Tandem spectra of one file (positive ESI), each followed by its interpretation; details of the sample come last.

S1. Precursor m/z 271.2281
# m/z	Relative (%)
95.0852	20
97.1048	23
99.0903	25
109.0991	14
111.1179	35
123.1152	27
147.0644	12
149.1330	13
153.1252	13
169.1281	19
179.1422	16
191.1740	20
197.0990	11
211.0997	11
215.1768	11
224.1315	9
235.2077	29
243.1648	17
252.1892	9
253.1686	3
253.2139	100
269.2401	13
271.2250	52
Ion formula C16H31O3+; adduct and structure open. A better scan would help confirm this. Retention time: 352 s.

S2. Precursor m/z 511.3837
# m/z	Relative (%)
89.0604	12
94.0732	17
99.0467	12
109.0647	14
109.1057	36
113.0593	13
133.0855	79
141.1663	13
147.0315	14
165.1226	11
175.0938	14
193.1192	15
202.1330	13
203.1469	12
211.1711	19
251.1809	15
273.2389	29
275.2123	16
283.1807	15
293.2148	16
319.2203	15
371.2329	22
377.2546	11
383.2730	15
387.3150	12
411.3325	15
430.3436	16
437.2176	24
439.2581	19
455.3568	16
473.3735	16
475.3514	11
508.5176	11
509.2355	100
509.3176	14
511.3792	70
Tentative composition C26H55O9+. A better scan would help confirm this. Some main peaks are unassigned, so the spectrum may be mixed. Retention time: 352 s.

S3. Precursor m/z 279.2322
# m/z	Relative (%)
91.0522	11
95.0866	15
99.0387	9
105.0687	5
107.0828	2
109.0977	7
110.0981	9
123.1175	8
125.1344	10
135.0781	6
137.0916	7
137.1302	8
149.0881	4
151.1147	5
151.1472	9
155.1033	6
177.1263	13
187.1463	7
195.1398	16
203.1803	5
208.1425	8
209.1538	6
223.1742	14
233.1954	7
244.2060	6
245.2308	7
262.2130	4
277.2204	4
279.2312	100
Tentative composition C18H31O2+. Retention time: 353 s.

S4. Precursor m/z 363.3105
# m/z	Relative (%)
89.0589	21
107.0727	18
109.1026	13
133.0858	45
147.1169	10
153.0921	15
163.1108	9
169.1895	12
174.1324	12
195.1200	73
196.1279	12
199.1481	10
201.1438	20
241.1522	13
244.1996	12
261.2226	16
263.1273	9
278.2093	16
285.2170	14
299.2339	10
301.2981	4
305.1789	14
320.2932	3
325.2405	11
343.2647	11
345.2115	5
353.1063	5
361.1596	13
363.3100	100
Tentative composition C20H43O5+. Retention time: 353 s.

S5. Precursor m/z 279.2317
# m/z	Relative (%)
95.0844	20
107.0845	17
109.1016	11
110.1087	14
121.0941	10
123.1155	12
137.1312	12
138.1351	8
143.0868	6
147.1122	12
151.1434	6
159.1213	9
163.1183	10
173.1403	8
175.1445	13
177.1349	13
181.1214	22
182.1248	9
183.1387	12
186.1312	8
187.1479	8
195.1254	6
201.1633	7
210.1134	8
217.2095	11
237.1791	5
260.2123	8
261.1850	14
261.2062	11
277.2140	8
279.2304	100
Ion formula C18H31O2+; adduct and structure open. Retention time: 351 s.

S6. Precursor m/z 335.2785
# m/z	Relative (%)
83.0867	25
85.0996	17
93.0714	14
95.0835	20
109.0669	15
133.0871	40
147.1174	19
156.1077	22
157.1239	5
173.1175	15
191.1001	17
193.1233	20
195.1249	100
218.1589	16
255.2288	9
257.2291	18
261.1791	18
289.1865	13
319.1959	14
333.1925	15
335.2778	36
Ion formula C18H39O5+; adduct and structure open. A better scan would help confirm this. Some main peaks are unassigned, so the spectrum may be mixed. Retention time: 353 s.

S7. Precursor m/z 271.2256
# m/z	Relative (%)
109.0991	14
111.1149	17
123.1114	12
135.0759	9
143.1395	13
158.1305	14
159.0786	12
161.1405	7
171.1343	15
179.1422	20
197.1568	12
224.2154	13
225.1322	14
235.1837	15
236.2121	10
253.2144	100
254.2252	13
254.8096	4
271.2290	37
Tentative composition C16H31O3+. Retention time: 354 s.

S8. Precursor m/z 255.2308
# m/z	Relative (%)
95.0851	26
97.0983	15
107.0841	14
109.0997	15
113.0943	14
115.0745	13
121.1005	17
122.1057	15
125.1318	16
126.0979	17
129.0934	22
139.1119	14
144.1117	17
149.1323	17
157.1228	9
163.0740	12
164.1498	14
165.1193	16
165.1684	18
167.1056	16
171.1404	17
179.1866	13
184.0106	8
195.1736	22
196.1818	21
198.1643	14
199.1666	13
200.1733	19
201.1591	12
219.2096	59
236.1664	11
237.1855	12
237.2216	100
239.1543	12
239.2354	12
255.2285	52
Mass differences fit H2O to 237.2216, 2 H2O to 219.2096. Tentative formulas, best first: C16H31O2+, score 0.91. Assuming C16H31O2+: main product ions: 237.2216 C16H29O+, 219.2096 C16H27+, 195.1736 C13H23O+, 157.1228 C9H17O2+, 139.1119 C9H15O+, 125.1318 C9H17+, 121.1005 C9H13+, 115.0745 C6H11O2+, 109.0997 C8H13+, 107.0841 C8H11+, 95.0851 C7H11+. Retention time: 348 s.

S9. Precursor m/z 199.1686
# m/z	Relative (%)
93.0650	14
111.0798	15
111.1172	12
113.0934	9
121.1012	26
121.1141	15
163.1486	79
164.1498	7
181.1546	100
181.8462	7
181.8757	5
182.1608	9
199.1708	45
Ion formula C12H23O2+; adduct and structure open. Class: Lactones. A better scan would help confirm this. Retention time: 348 s.
Fragment ions: 199.1708 = C12H23O2+ precursor; 163.1486 = C12H19+ loss of 2 H2O; 121.1012 = C9H13+ loss of C3H10O2; 111.1172 = C8H15+ loss of C4H8O2; 111.0798 = C7H11O+ loss of C5H12O

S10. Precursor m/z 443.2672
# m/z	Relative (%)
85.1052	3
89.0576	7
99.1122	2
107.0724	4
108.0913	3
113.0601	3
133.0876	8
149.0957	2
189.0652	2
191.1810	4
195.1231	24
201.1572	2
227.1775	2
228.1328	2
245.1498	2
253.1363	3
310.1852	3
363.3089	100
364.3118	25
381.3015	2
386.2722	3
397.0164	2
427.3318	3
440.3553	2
[M+H]+ of C20H42O8S; a weak lead is CCCCCCCCCCCCOCCOCCOCCOCCOS(=O)(=O)O or something close to it. A better scan would help confirm this. Retention time: 352 s.
Candidates for C20H42O8S [M+H]+, with the chance of each: CCCCCCCCCCCCOCCOCCOCCOCCOS(=O)(=O)O: 0.53; not listed: 0.47
Fragment ions: 363.3089 = C20H43O5+ loss of SO3; 195.1231 = C8H19O5+

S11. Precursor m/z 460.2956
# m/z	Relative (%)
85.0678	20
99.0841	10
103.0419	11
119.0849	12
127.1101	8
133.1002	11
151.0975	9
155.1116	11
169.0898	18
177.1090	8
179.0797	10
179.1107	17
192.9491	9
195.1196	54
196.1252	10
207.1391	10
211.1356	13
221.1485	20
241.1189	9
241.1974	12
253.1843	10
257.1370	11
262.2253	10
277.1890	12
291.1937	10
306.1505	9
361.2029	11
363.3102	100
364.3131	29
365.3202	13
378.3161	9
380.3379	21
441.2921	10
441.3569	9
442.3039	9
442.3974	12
Tentative composition C20H46NO8S+. A better scan would help confirm this. Retention time: 354 s.
Candidates for C20H42O8S [M+NH4]+, with the chance of each: CCCCCCCCCCCCOCCOCCOCCOCCOS(=O)(=O)O: 0.39; not listed: 0.61
Fragment ions: 363.3102 = C20H43O5+ loss of H3NO3S; 361.2029 = C18H33O5S+ loss of C2H13NO3; 241.1974 = C15H29S+; 207.1391 = C13H19O2+; 195.1196 = C12H19S+; 179.1107 = C8H19O2S+; 151.0975 = C6H15O4+; 133.1002 = C10H13+; 119.0849 = C9H11+

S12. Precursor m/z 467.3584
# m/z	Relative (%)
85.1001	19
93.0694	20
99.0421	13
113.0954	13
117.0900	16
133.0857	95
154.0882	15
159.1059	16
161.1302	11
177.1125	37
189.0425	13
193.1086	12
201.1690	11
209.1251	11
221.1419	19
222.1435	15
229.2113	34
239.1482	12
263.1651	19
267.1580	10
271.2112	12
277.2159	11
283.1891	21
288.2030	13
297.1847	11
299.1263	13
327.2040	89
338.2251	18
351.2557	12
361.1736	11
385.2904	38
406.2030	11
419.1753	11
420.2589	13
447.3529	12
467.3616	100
Mass differences fit HF to 447.3529. By mass alone: 93.0694 C7H9+, 85.1001 C6H13+. Retention time: 349 s.

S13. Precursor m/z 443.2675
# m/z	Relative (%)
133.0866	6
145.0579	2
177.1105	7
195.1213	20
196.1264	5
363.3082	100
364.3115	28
Likely CCCCCCCCCCCCOCCOCCOCCOCCOS(=O)(=O)O or a close isomer (C20H42O8S, [M+H]+). Class: Organic sulfuric acids and derivatives. Retention time: 353 s.
Candidates for C20H42O8S [M+H]+, with the chance of each: CCCCCCCCCCCCOCCOCCOCCOCCOS(=O)(=O)O: 0.74; not listed: 0.26
Fragment ions: 363.3082 = C20H43O5+ loss of SO3; 177.1105 = C8H17O4+; 133.0866 = C6H13O3+

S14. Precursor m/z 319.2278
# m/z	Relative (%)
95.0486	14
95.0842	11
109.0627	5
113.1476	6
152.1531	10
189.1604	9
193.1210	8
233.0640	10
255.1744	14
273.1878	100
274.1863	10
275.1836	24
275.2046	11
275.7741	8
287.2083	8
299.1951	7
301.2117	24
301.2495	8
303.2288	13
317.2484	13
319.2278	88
Tentative composition C20H31O3+. A better scan would help confirm this. Some main peaks are unassigned, so the spectrum may be mixed. Retention time: 355 s.

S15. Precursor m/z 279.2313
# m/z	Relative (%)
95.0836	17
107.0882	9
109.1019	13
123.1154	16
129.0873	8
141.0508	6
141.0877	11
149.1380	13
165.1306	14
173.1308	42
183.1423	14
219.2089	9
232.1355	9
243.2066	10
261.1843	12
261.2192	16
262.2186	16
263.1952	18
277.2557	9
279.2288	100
Likely formula C18H30O2 ([M+H]+, ion C18H31O2+). Retention time: 352 s.

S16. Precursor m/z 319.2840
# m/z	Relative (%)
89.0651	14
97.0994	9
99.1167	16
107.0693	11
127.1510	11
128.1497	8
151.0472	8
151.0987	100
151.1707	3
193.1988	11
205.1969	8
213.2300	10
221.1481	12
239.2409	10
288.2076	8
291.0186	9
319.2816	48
Tentative composition C18H39O4+. Some main peaks are unassigned, so the spectrum may be mixed. Retention time: 351 s.

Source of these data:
Source: Homo sapiens
Acquired on: maXis
Preparation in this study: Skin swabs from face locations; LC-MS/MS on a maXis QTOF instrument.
Sample: time: day 1, 24 hours after first use; material: facial skin swab; treatment: Colgate facial cleanser
Project: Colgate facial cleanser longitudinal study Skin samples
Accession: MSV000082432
